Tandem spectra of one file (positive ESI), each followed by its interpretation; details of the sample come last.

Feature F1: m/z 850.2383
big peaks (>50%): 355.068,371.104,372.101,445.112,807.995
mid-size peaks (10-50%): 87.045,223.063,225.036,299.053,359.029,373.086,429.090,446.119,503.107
Reads as siloxane background ion. This scan alone may not settle the call. It comes off at 9.5 min.

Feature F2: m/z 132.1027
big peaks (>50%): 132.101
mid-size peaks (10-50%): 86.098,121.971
The ion is C6H14NO2+. This scan alone may not settle the call. It comes off at 9.5 min.

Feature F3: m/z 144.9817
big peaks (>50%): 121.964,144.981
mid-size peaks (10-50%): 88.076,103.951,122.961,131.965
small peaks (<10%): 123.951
Reads as inorganic or metal-containing ion. It comes off at 9.2 min.

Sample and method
Sample origin: Staphylococcus epidermidis
Mass spectrometer: maXis
Material: bacterial culture supernatant extract
Medium: Tryptic Soy Broth
Setting: healthy human skin isolate
Extract: methanol
Data set: Staphylococcus healthy skin isolates
